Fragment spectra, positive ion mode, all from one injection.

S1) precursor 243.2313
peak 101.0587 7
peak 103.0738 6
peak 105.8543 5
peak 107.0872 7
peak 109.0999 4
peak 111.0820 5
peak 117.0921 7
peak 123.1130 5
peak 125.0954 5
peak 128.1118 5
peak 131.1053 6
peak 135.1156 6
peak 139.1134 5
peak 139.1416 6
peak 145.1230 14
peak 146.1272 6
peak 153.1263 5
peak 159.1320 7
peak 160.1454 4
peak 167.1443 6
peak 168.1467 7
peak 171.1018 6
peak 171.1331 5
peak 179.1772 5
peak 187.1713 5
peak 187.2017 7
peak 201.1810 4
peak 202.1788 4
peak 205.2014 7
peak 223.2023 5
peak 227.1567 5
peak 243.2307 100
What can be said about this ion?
Main product ions: 145.1230 C8H17O2+, 131.1053 C7H15O2+, 117.0921 C6H13O2+, 101.0587 C5H9O2+. Ion formula probably C15H31O2+. Elutes at 462 s.

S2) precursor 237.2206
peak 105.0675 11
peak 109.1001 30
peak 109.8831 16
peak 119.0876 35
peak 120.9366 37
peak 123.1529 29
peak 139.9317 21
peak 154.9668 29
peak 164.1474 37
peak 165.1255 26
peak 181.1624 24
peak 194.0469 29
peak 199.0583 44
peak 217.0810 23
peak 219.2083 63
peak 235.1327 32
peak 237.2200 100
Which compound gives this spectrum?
Ion formula probably C16H29O+. This scan alone may not settle the call. Much of the strong signal is not assigned to this ion. Elutes at 451 s.

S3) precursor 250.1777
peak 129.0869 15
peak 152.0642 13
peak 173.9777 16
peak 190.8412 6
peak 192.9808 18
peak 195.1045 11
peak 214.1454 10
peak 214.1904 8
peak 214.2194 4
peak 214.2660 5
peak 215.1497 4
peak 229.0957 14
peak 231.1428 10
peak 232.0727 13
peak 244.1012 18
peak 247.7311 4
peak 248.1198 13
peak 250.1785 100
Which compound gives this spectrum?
Ion formula probably C13H25NNaO2+. Another ion of the same compound would help confirm this. Elutes at 293 s.

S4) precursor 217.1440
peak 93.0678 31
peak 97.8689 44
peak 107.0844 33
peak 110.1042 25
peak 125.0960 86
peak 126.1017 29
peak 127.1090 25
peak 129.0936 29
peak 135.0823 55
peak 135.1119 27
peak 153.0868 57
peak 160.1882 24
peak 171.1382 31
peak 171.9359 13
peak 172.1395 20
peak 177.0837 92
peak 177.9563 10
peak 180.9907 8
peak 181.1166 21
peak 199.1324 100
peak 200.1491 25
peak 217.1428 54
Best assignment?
Neutral losses: H2O to 199.1324, CH2O2 to 171.1382. Assigned ions: 199.1324 C11H19O3+, 171.1382 C10H19O2+, 125.0960 C8H13O+, 107.0844 C8H11+. Composition C11H21O4+; not identified further. Much of the strong signal is not assigned to this ion. Elutes at 287 s.

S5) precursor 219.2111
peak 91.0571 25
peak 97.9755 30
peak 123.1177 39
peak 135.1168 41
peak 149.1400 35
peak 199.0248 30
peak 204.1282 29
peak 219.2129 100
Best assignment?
Ion formula probably C16H27+. Possibly formed in the source. Elutes at 453 s.

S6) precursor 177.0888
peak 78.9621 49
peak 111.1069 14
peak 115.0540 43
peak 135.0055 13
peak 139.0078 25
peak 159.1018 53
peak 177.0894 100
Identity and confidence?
Composition C9H14NaO2+; not identified further. Another ion of the same compound would help confirm this. Elutes at 288 s.

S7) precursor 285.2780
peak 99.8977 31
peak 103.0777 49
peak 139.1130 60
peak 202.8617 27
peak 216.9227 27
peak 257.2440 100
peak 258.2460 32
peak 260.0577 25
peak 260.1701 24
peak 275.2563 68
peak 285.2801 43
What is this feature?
Ion formula probably C18H37O2+. Much of the strong signal is not assigned to this ion. Elutes at 555 s.

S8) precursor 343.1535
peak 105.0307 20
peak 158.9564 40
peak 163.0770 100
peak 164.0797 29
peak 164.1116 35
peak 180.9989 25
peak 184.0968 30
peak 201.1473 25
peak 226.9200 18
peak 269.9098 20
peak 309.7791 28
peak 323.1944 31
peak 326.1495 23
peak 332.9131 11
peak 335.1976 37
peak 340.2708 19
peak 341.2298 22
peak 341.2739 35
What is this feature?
Composition C20H23O5+; not identified further. This scan alone may not settle the call. Much of the strong signal is not assigned to this ion. Elutes at 80 s.

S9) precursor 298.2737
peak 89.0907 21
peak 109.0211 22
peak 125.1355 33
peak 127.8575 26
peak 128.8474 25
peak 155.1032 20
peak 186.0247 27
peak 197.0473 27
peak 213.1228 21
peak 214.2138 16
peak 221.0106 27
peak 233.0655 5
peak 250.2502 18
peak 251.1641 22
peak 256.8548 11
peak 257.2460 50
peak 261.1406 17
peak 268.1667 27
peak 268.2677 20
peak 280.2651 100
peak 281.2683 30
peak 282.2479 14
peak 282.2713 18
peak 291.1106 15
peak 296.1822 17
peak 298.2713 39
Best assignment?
Neutral losses: H2O to 280.2651. Composition C18H36NO2+; not identified further. This scan alone may not settle the call. Much of the strong signal is not assigned to this ion. Elutes at 312 s.

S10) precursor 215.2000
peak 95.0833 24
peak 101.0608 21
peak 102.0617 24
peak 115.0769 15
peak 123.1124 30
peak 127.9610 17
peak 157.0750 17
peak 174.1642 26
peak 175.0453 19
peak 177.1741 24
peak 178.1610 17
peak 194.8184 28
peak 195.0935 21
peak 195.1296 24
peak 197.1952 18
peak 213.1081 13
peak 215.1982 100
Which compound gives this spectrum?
Ion formula probably C13H27O2+. This scan alone may not settle the call. Much of the strong signal is not assigned to this ion. Elutes at 412 s.

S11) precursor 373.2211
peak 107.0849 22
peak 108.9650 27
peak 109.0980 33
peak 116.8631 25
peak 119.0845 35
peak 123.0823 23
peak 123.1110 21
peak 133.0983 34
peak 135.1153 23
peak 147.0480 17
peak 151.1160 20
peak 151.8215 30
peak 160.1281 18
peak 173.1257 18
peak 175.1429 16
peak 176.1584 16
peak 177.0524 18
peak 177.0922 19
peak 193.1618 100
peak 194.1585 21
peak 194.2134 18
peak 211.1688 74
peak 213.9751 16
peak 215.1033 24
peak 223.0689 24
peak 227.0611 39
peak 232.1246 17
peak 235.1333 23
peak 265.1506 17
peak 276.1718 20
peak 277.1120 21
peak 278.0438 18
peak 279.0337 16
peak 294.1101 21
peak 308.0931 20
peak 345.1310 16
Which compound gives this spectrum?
Neutral losses: C6H10O5 to 211.1688. Ion formula probably C19H33O7+. Much of the strong signal is not assigned to this ion. Elutes at 217 s.

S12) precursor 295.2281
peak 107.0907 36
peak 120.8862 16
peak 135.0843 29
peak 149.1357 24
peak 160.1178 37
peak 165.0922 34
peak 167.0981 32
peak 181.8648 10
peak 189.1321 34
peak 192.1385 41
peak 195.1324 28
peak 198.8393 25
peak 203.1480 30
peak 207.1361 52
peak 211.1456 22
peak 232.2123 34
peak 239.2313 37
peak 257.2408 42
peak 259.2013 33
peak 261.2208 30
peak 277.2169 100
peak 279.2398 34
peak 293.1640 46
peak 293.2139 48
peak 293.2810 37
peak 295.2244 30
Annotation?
Neutral losses: H2O to 277.2169. Ion formula probably C18H31O3+. Much of the strong signal is not assigned to this ion. Elutes at 341 s.

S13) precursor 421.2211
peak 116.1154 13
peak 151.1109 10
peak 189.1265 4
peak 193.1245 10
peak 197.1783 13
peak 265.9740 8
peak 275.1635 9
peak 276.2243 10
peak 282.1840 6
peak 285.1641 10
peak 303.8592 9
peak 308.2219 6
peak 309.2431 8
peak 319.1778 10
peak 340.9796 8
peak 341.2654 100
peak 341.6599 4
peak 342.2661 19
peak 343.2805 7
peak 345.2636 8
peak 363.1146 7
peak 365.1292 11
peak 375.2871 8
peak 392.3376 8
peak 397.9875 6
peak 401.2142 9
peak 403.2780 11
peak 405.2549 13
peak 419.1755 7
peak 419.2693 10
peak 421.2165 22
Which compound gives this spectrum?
Neutral losses: SO3 to 341.2654. C18H38NaO7S+; most likely C18H38O7S as [M+Na]+. No structure assigned. This scan alone may not settle the call. Elutes at 398 s.
Chance of each structure for C18H38O7S [M+Na]+: 2-[2-(2-dodecoxyethoxy)ethoxy]ethyl hydrogen sulfate, CCCCCCCCCCCCOCCOCCOCCOS(=O)(=O)O: 0.45 | not listed: 0.55

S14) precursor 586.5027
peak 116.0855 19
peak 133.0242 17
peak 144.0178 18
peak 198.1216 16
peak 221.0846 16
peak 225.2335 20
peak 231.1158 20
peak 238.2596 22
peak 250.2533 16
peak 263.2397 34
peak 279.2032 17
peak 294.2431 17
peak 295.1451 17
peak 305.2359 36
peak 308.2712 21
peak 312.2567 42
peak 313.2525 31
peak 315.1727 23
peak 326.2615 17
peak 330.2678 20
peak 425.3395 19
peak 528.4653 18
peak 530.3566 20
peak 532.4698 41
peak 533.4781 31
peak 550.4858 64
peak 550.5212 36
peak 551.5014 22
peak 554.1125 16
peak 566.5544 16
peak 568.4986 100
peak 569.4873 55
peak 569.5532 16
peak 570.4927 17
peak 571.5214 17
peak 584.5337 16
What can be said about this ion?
Neutral losses: 3 H2O to 532.4698. Ion formula probably C34H68NO6+. Much of the strong signal is not assigned to this ion. Elutes at 492 s.

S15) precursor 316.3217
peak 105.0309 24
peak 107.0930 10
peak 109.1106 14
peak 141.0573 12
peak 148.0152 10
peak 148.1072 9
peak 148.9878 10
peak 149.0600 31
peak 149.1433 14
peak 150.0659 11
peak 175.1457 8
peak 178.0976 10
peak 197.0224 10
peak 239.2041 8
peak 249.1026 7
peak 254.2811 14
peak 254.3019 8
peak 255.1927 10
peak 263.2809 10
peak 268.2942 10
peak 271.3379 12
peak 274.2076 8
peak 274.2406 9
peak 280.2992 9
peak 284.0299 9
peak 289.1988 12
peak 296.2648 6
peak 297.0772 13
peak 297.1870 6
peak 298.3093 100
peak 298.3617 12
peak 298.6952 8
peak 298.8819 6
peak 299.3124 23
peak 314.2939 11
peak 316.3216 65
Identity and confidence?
Neutral losses: H2O to 298.3093. Assigned ions: 298.3093 C19H40NO+, 280.2992 C19H38N+. Ion formula probably C19H42NO2+. Elutes at 372 s.

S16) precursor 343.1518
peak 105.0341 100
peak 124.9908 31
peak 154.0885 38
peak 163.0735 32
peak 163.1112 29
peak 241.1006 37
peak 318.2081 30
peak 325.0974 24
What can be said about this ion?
[M+H]+ of C20H22O5; best candidate, uncertain: Di(propylene glycol) dibenzoate, CC(COCC(C)OC(=O)c1ccccc1)OC(=O)c1ccccc1. This scan alone may not settle the call. Elutes at 144 s.
Chance of each structure for C20H22O5 [M+H]+: Di(propylene glycol) dibenzoate, CC(COCC(C)OC(=O)c1ccccc1)OC(=O)c1ccccc1: 0.58 | 2-(2-benzoyloxypropoxy)propyl benzoate, CC(COC(=O)c1ccccc1)OCC(C)OC(=O)c1ccccc1: 0.06 | 3-(3-benzoyloxypropoxy)propyl benzoate, O=C(OCCCOCCCOC(=O)c1ccccc1)c1ccccc1: 0.05 | not listed: 0.31

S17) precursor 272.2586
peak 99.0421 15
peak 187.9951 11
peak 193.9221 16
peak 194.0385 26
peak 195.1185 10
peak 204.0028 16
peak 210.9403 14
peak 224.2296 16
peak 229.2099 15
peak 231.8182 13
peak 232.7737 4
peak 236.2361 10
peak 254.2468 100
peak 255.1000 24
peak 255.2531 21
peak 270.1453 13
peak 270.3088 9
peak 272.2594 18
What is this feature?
Neutral losses: H2O to 254.2468. Ion formula probably C16H34NO2+. Much of the strong signal is not assigned to this ion. Elutes at 317 s.

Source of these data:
Organism: Homo sapiens
Acquired on: maXis
Run details: clinical group: healthy; method: electrospray ionization (positive), C18 reverse phase, maXis Impact; extract: ethanol-water (1:1); material: skin swab
Study: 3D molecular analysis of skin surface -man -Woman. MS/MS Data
